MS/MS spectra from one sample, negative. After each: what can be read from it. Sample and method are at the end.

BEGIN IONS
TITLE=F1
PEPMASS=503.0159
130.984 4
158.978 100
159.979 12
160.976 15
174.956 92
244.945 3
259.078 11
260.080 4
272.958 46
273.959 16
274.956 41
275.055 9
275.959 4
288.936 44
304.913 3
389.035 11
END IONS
Likely inorganic or metal-containing ion. The spectrum may be mixed. Observed at 33 s. Collision energy 30.

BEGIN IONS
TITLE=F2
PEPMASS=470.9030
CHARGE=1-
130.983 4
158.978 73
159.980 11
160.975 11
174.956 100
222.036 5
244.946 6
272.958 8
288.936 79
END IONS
Likely inorganic or metal-containing ion. Observed at 34 s. Collision energy 30.

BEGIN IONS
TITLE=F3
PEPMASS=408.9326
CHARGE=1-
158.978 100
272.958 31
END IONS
Likely inorganic or metal-containing ion. Observed at 34 s. Collision energy 30.

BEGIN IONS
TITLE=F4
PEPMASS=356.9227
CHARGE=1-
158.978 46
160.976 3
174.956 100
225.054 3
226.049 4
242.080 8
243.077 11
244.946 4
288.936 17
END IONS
Likely inorganic or metal-containing ion. Observed at 34 s. Collision energy 30.

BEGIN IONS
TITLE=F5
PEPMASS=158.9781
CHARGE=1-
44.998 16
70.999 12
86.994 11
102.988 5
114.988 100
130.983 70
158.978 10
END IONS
Reads as magnesium adduct ion (MgC3H3O6-). Observed at 34 s. Collision energy 30.

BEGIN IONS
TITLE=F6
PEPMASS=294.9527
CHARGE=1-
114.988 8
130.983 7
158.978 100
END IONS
Likely inorganic or metal-containing ion. Observed at 34 s. Collision energy 30.

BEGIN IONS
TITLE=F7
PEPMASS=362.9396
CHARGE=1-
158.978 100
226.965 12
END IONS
Likely inorganic or metal-containing ion. Observed at 34 s. Collision energy 30.

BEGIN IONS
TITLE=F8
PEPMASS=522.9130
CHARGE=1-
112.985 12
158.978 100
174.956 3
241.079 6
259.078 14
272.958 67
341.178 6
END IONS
Likely inorganic or metal-containing ion. Observed at 34 s. Collision energy 30.

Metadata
Organism or sample type: Mus musculus
Instrument: Thermo Orbitrap Exploris 120
Study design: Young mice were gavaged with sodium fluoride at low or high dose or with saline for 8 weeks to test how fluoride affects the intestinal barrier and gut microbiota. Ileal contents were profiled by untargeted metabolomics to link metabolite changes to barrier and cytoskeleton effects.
This injection: dose: 24 mg/kg; material: ileal contents; treatment: sodium fluoride (gavage); extract: 80% methanol-water; strain: C57BL/6J; time: 8 weeks
Dataset: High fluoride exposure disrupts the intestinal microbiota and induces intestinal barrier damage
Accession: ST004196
